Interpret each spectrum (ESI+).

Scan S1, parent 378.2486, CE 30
57.033; 816 C3H5O+ / 59.060; 496 / 73.065; 666 C4H9O+ / 74.096; 940 / 83.049; 436 C5H7O+ / 87.044; 471 C4H7O2+ /
97.064; 1000 C6H9O+ / 101.060; 715 C5H9O2+ / 113.060; 668 C6H9O2+ / 117.108; 508 / 131.071; 464 C6H11O3+ / 144.838; 447
Annotation: Composition C18H36NO7+; not identified further. This scan alone may not settle the call. The spectrum may be mixed. RT = 362 s

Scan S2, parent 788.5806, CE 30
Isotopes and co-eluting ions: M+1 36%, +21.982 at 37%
86.096; 33 / 184.052; 35 / 184.073; 1000 C5H15NO4P+ / 185.076; 35 / 770.562; 22
Annotation: Best ion formula, uncertain: C43H83NO9P+. RT = 362 s

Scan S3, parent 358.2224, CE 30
59.061; 291 / 80.694; 225 / 88.112; 1000 C5H14N+ / 351.201; 293
Annotation: Best ion formula, uncertain: C18H32NO6+. This scan alone may not settle the call. The spectrum may be mixed. RT = 363 s

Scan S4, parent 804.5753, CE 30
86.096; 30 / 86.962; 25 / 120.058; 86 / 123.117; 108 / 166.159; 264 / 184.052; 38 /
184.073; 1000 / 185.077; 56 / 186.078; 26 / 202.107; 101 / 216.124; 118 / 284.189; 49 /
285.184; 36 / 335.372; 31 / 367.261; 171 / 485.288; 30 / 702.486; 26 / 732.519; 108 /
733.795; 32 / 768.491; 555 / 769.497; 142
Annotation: Small ions: 166.159 C11H20N+, 123.117 C9H15+. The spectrum may be mixed. RT = 363 s

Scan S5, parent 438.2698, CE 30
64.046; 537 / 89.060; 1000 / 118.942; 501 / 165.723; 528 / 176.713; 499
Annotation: Best ion formula, uncertain: C20H40NO9+. This scan alone may not settle the call. Some main peaks are unassigned, so the spectrum may be mixed. The spectrum may be mixed. RT = 363 s

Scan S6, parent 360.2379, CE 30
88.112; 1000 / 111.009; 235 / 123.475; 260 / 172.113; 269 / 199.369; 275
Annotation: Best ion formula, uncertain: C18H34NO6+. This scan alone may not settle the call. The spectrum may be mixed. RT = 363 s

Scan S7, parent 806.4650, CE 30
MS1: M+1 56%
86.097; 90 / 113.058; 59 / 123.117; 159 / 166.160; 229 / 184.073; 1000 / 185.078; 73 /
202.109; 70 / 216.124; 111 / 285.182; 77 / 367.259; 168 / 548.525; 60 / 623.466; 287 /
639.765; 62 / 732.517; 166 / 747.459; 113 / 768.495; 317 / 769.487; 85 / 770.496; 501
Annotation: Small ions: 123.117 C9H15+, 86.097 C5H12N+. RT = 363 s

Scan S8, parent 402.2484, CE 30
88.112; 1000 C5H14N+ / 102.128; 392 C6H16N+ / 125.791; 277 / 275.227; 229
Annotation: Best ion formula, uncertain: C20H36NO7+. This ion alone may not settle the call. The spectrum may be mixed. RT = 363 s

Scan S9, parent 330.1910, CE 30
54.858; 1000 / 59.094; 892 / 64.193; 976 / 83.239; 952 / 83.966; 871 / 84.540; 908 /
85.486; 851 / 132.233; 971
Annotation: Best ion formula, uncertain: C16H28NO6+. This scan alone may not settle the call. Some main peaks are unassigned, so the spectrum may be mixed. The spectrum may be mixed. RT = 364 s

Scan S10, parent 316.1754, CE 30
54.044; 582 / 78.952; 575 / 88.112; 1000 C5H14N+ / 102.091; 812 C5H12NO+ / 199.008; 511
Annotation: Best ion formula, uncertain: C15H26NO6+. The spectrum may be mixed. RT = 364 s

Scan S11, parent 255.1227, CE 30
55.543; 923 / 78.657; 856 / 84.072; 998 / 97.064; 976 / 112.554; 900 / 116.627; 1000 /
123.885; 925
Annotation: Best ion formula, uncertain: C13H19O5+. This ion alone may not settle the call. Some main peaks are unassigned, so the spectrum may be mixed. The spectrum may be mixed. RT = 364 s

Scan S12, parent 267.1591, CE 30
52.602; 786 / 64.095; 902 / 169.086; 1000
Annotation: Composition C15H23O4+; not identified further. This scan alone may not settle the call. The spectrum may be mixed. RT = 364 s

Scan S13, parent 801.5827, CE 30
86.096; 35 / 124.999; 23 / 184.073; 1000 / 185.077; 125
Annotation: Best ion formula, uncertain: C44H83NO9P+. The selected precursor is its M+1 isotope peak. The spectrum may be mixed. RT = 364 s

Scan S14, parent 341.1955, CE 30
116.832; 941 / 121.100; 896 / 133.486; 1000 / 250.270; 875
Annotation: Best ion formula, uncertain: C18H29O6+. This ion alone may not settle the call. Some main peaks are unassigned, so the spectrum may be mixed. The spectrum may be mixed. RT = 364 s

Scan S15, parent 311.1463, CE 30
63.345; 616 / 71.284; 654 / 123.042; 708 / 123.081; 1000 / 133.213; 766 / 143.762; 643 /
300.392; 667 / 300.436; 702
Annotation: Best ion formula, uncertain: C14H24NaO6+. This ion alone may not settle the call. Some main peaks are unassigned, so the spectrum may be mixed. The spectrum may be mixed. RT = 364 s

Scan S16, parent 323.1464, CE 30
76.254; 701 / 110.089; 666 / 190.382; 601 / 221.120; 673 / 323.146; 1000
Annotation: Composition C15H24NaO6+; not identified further. This ion alone may not settle the call. Some main peaks are unassigned, so the spectrum may be mixed. The spectrum may be mixed. RT = 364 s

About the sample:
Organism: Caenorhabditis elegans
MS platform: Thermo Orbitrap ID-X Tribrid
Study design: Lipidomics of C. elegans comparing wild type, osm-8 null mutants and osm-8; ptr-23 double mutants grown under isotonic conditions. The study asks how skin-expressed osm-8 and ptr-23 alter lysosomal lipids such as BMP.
Medium: NGM plates with OP50, 51 mM NaCl
Time: day 1 adult
Method: positive mode lipidomics, C18
Material: whole worms (day 1 adults)
Genotype: osm-8(dr170) mutant
Data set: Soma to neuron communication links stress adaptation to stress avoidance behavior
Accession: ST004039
